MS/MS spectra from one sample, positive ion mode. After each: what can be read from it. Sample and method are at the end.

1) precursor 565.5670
184.8923 2
281.2963 16 C18H37N2+
282.2802 96 C18H36NO+
283.2819 23
284.2888 3
299.3057 26 C18H39N2O+
300.3092 9
309.3269 19 C20H41N2+
310.3110 100 C20H40NO+
311.3127 21
327.3369 20 C20H43N2O+
328.3399 6
565.5704 11 C36H73N2O2+ (precursor)
Identity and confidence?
Likely N-[2-(hexadecanoylamino)ethyl]octadecanamide, CCCCCCCCCCCCCCCCCC(=O)NCCNC(=O)CCCCCCCCCCCCCCC or a close isomer (C36H72N2O2, [M+H]+). Likely class: Fatty Acyls. RT 9.7 min.
Possible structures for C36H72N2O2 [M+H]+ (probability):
  N-[2-(hexadecanoylamino)ethyl]octadecanamide, CCCCCCCCCCCCCCCCCC(=O)NCCNC(=O)CCCCCCCCCCCCCCC (73%)
  not listed (27%)

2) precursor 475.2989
138.0058 4
147.1154 7
175.0142 5
251.0465 91 C12H12O4P+
252.0504 9
307.0078 4
307.1105 100 C16H20O4P+ (loss of C12H24)
308.1134 22
363.1725 74 C20H28O4P+ (loss of C8H16)
364.1716 20
Identity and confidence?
Ion C28H44O4P+, likely [M+H]+ of C28H43O4P; structure open. Likely class: Organic phosphoric acids and derivatives. RT 8.2 min.
Possible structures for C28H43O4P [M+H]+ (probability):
  bis(2,4-ditert-butylphenyl) hydrogen phosphate, CC(C)(C)c1ccc(OP(=O)(O)Oc2ccc(C(C)(C)C)cc2C(C)(C)C)c(C(C)(C)C)c1 (30%)
  bis(2,6-ditert-butylphenyl) hydrogen phosphate, CC(C)(C)c1cccc(C(C)(C)C)c1OP(=O)(O)Oc1c(C(C)(C)C)cccc1C(C)(C)C (7%)
  CC(C)(C)CC(C)(C)c1ccc(OP(=O)(O)Oc2ccc(C(C)(C)CC(C)(C)C)cc2)cc1 (4%)
  bis(3,5-ditert-butylphenyl) hydrogen phosphate, CC(C)(C)c1cc(OP(=O)(O)Oc2cc(C(C)(C)C)cc(C(C)(C)C)c2)cc(C(C)(C)C)c1 (3%)
  not listed (56%)

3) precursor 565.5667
281.2962 12 C18H37N2+
282.2797 100 C18H36NO+
283.2821 18
284.8156 3
299.3061 15 C18H39N2O+
300.3141 5
309.3264 13 C20H41N2+
310.3120 84 C20H40NO+
311.3138 20
312.3204 3
327.3377 18 C20H43N2O+
328.3470 8
565.5683 11 C36H73N2O2+ (precursor)
Annotation?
Likely N-[2-(hexadecanoylamino)ethyl]octadecanamide, CCCCCCCCCCCCCCCCCC(=O)NCCNC(=O)CCCCCCCCCCCCCCC or a close isomer (C36H72N2O2, [M+H]+). Likely class: Fatty Acyls. RT 9.6 min.
Possible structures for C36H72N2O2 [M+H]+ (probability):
  N-[2-(hexadecanoylamino)ethyl]octadecanamide, CCCCCCCCCCCCCCCCCC(=O)NCCNC(=O)CCCCCCCCCCCCCCC (73%)
  not listed (27%)

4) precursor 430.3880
185.1582 4
311.2949 100 C20H39O2+ (loss of C5H13NO2)
312.2968 23
430.3861 10 C25H52NO4+ (precursor)
What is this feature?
Ion formula probably C25H52NO4+. RT 7.4 min.

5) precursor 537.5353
266.9943 8
281.2996 18
282.2797 100 C18H36NO+
283.2836 10
285.0105 10
299.0609 10
299.3080 12
336.8047 9
355.0672 7
535.2968 5
Which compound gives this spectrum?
Tentatively N-[2-(hexadecanoylamino)ethyl]hexadecanamide, CCCCCCCCCCCCCCCC(=O)NCCNC(=O)CCCCCCCCCCCCCCC or a related isomer (C34H68N2O2, [M+H]+). Likely class: Fatty Acyls. This scan alone may not settle the call. RT 9.6 min.
Possible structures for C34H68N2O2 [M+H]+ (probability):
  N-[2-(hexadecanoylamino)ethyl]hexadecanamide, CCCCCCCCCCCCCCCC(=O)NCCNC(=O)CCCCCCCCCCCCCCC (68%)
  not listed (32%)

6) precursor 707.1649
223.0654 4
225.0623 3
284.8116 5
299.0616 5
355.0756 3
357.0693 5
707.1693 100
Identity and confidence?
Likely siloxane background ion. RT 9.4 min.

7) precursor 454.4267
71.0849 3
85.1011 8 C6H13+
93.0716 3
115.9662 2
121.1001 8
138.1280 62 C9H16N+
139.1296 13
156.1340 3
166.1223 76 C10H16NO+
167.1272 10
184.1329 44 C10H18NO2+
185.1324 4
268.2995 24 C18H38N+ (loss of C10H18O3)
269.3018 8
270.3163 100 C18H40N+ (loss of C10H16O3)
271.3171 23
408.4216 20 C27H54NO+ (loss of CH2O2)
409.4198 10
436.4161 28 C28H54NO2+ (loss of H2O)
437.4167 14
438.4229 4
Identity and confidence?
Tentatively 10-(octadecylamino)-10-oxodecanoic acid, CCCCCCCCCCCCCCCCCCNC(=O)CCCCCCCCC(=O)O or a related isomer (C28H55NO3, [M+H]+). Likely class: Fatty Acyls. RT 9.2 min.
Possible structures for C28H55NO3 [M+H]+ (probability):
  10-(octadecylamino)-10-oxodecanoic acid, CCCCCCCCCCCCCCCCCCNC(=O)CCCCCCCCC(=O)O (69%)
  not listed (31%)

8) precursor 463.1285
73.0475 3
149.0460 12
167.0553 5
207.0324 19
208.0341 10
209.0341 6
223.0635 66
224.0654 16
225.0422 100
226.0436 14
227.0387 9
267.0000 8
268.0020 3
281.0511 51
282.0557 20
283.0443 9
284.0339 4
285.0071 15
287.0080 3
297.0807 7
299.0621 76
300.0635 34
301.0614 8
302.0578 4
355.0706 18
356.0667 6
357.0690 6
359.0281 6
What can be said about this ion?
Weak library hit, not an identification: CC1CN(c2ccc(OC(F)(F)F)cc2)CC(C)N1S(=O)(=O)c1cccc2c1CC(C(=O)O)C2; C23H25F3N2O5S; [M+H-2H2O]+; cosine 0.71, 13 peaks. RT 7.7 min.

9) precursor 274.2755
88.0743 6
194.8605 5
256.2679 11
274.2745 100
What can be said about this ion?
Ion formula probably C16H36NO2+. This scan alone may not settle the call. RT 5.1 min.

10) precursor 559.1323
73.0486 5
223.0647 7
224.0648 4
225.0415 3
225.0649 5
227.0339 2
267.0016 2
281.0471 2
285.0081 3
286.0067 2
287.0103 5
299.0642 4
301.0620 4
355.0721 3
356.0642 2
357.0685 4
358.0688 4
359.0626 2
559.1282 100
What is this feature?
Likely siloxane background ion. This scan alone may not settle the call. RT 8.4 min.

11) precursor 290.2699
84.9573 4
88.0748 14 C4H10NO+
118.0863 5 C5H12NO2+ (loss of C11H24O)
122.0784 4
210.9129 4
242.2478 100 C15H32NO+ (loss of CH4O2)
243.2508 7
272.2600 5 C16H34NO2+ (loss of H2O)
290.2689 37 C16H36NO3+ (precursor)
What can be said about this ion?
Ion C16H36NO3+, likely [M+H]+ of C16H35NO3; structure open. Likely class: Organonitrogen compounds. RT 5.3 min.
Possible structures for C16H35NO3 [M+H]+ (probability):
  N,N-bis(2-hydroxyethyl)dodecan-1-amine oxide, CCCCCCCCCCCC[N+]([O-])(CCO)CCO (46%)
  not listed (54%)

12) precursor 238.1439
109.0686 9
119.0880 5
136.1116 25 C9H14N+ (loss of C4H6O3)
137.0925 8
148.0754 11 C9H10NO+ (loss of C4H10O2)
178.1227 100 C11H16NO+ (loss of C2H4O2)
179.1260 20
199.0277 5
238.1421 23 C13H20NO3+ (precursor)
What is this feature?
Ion C13H20NO3+, likely [M+H]+ of C13H19NO3; structure open. RT 4.9 min.

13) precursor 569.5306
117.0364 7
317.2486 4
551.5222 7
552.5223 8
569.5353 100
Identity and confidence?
Likely inorganic or metal-containing ion. This scan alone may not settle the call. RT 8.3 min.

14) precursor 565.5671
281.2957 16 C18H37N2+
282.2802 100 C18H36NO+
283.2829 21
284.2889 3
299.3062 27 C18H39N2O+
300.3113 2
309.3249 20
310.3115 99 C20H40NO+
311.3149 22
312.3195 3
327.3355 24
328.3409 6
565.5692 9 C36H73N2O2+ (precursor)
Annotation?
Ion formula probably C36H73N2O2+. The call may need more than this one scan. RT 9.7 min.
Possible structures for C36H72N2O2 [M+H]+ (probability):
  N-[2-(hexadecanoylamino)ethyl]octadecanamide, CCCCCCCCCCCCCCCCCC(=O)NCCNC(=O)CCCCCCCCCCCCCCC (11%)
  CCCCCCCCCCCCCCCC(=O)NCCN(CC)C(=O)CCCCCCCCCCCCCCC (in silico) (5%)
  not listed (84%)

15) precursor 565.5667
123.0826 6
281.2951 19 C18H37N2+
282.2809 95
283.2792 20
284.2914 8
284.8192 5
299.3065 20 C18H39N2O+
300.3126 10
309.3256 12 C20H41N2+
310.3117 100 C20H40NO+
311.3153 19
327.3358 17 C20H43N2O+
563.3792 6
565.5651 13 C36H73N2O2+ (precursor)
Best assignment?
Likely N-[2-(hexadecanoylamino)ethyl]octadecanamide, CCCCCCCCCCCCCCCCCC(=O)NCCNC(=O)CCCCCCCCCCCCCCC or a close isomer (C36H72N2O2, [M+H]+). Likely class: Fatty Acyls. RT 9.6 min.
Possible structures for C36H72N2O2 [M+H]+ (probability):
  N-[2-(hexadecanoylamino)ethyl]octadecanamide, CCCCCCCCCCCCCCCCCC(=O)NCCNC(=O)CCCCCCCCCCCCCCC (73%)
  not listed (27%)

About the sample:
MS platform: maXis
Run type: blank
Method: C18 UHPLC, maXis Q-TOF, positive mode
Study: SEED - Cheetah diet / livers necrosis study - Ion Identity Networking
Keywords: cheetah, liver, diet, food, fecal
MassIVE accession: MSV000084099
